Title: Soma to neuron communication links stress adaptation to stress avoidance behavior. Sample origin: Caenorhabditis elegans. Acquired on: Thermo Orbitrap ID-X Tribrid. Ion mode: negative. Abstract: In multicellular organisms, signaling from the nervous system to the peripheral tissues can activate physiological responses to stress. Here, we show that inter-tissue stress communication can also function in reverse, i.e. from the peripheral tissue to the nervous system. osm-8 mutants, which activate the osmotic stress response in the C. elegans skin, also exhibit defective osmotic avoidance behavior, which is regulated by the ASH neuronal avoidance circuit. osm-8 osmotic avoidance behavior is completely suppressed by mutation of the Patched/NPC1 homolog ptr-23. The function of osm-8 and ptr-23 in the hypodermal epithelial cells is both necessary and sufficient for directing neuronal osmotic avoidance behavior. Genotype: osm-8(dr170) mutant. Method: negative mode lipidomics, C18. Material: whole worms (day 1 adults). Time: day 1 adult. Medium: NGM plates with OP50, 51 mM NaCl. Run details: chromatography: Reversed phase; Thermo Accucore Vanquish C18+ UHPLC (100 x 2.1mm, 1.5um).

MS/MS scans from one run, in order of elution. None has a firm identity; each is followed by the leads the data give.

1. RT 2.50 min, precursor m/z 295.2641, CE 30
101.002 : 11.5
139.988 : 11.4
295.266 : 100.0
Composition C19H35O2-; not identified further. This scan alone may not settle the call. The spectrum may be mixed.

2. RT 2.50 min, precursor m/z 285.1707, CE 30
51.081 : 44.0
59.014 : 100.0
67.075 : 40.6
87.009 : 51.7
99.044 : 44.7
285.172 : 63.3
Composition C15H25O5-; not identified further. This scan alone may not settle the call. Confidence 0.91. The spectrum may be mixed.
Peak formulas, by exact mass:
- 59.014 C2H3O2-
- 87.009 C3H3O3-
- 99.044 C5H7O2-
- 285.172 precursor

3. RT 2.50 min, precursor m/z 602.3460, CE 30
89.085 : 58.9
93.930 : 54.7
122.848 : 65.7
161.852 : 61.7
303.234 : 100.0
Tentative composition C30H53NO9P-. This scan alone may not settle the call. Much of the strong signal is not assigned to this ion.

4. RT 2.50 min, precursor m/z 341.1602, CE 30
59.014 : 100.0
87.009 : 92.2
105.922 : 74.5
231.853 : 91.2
Tentative composition C17H25O7-. Confidence 0.86. The spectrum may be mixed.
Peak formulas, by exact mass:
- 59.014 C2H3O2-
- 87.009 C3H3O3-

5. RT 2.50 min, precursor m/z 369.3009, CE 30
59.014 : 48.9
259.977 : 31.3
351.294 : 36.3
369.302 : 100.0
Composition C22H41O4-; not identified further. The spectrum may be mixed.

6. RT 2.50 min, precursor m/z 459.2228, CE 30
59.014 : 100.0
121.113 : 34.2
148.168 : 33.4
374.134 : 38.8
Tentative composition C22H35O10-. This ion alone may not settle the call. The spectrum may be mixed.

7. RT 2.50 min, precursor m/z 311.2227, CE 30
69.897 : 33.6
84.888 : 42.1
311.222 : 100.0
Tentative composition C18H31O4-. This scan alone may not settle the call. The spectrum may be mixed.

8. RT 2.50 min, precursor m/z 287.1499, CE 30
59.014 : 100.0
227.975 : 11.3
Composition C14H23O6-; not identified further. This scan alone may not settle the call. Confidence 0.97. The spectrum may be mixed.
Peak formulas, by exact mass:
- 59.014 C2H3O2-

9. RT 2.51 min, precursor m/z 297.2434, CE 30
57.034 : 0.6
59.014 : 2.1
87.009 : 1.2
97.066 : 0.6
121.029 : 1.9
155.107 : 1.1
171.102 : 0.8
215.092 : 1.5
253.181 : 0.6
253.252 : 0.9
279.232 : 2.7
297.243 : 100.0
C18H33O3-; most likely C18H34O3 as [M-H]-. No structure assigned. Confidence 0.86.
Peak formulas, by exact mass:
- 57.034 C3H5O-
- 59.014 C2H3O2-
- 87.009 C3H3O3-
- 97.066 C6H9O-
- 155.107 C9H15O2-
- 171.102 C9H15O3-
- 253.181 C15H25O3- (loss of C3H8)
- 279.232 C18H31O2- (loss of H2O)
- 297.243 precursor

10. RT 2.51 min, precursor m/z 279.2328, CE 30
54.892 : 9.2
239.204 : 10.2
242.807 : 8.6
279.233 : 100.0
Tentative composition C18H31O2-. This scan alone may not settle the call.

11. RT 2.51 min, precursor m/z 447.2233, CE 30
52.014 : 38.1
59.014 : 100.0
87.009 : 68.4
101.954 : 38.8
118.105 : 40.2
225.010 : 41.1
Composition C21H35O10-; not identified further. This scan alone may not settle the call. Confidence 0.98.
Peak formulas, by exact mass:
- 59.014 C2H3O2-
- 87.009 C3H3O3-

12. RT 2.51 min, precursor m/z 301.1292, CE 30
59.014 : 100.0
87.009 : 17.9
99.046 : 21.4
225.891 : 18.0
Tentative composition C14H21O7-. Confidence 0.87. The spectrum may be mixed.
Peak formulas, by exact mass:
- 59.014 C2H3O2-
- 87.009 C3H3O3-
- 99.046 C5H7O2-

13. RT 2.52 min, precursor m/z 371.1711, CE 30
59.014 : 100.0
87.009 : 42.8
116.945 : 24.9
Composition C18H27O8-; not identified further. This scan alone may not settle the call. Confidence 0.97. The spectrum may be mixed.
Peak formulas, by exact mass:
- 59.014 C2H3O2-
- 87.009 C3H3O3-

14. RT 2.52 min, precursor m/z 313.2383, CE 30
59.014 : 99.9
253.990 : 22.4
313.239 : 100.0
Tentative composition C18H33O4-. Confidence 0.89. The spectrum may be mixed.
Peak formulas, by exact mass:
- 59.014 C2H3O2-
- 313.239 precursor

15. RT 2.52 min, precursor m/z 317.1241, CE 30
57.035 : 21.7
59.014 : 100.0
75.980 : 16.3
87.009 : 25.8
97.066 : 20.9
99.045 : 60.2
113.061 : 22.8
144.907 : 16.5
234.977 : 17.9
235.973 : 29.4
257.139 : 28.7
Composition C14H21O8-; not identified further. This scan alone may not settle the call. Confidence 0.93. The spectrum may be mixed.
Peak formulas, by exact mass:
- 57.035 C3H5O-
- 59.014 C2H3O2-
- 87.009 C3H3O3-
- 97.066 C6H9O-
- 99.045 C5H7O2-
- 113.061 C6H9O2-

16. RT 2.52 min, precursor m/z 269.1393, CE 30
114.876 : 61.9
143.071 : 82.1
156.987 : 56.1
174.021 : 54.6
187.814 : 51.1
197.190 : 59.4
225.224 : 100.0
Tentative composition C14H21O5-. This scan alone may not settle the call. The spectrum may be mixed.

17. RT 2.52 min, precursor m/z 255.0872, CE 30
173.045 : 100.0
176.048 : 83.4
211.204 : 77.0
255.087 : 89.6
Tentative composition C12H15O6-. Confidence 0.84. The spectrum may be mixed.
Peak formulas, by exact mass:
- 173.045 C7H9O5- (loss of C5H6O)
- 176.048 C10H8O3-•
- 255.087 precursor

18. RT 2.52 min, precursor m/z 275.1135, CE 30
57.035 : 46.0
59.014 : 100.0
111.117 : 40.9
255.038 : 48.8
Tentative composition C12H19O7-. Confidence 0.85. The spectrum may be mixed.
Peak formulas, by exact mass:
- 57.035 C3H5O-
- 59.014 C2H3O2-

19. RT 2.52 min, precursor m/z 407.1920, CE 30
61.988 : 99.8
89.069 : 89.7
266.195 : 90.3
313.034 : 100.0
Tentative composition C18H31O10-. This scan alone may not settle the call. Much of the strong signal is not assigned to this ion.

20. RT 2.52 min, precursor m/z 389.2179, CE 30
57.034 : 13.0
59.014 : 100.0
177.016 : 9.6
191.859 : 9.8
Tentative composition C19H33O8-. Confidence 0.51. The spectrum may be mixed.
Peak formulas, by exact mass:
- 57.034 C3H5O-
- 59.014 C2H3O2-

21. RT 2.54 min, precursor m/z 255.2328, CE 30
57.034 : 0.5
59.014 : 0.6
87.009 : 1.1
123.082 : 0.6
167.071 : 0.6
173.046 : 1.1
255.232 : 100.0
C16H31O2-; most likely C16H32O2 as [M-H]-. No structure assigned.

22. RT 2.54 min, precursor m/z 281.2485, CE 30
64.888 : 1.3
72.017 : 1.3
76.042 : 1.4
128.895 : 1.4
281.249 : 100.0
Tentative composition C18H33O2-. This scan alone may not settle the call.
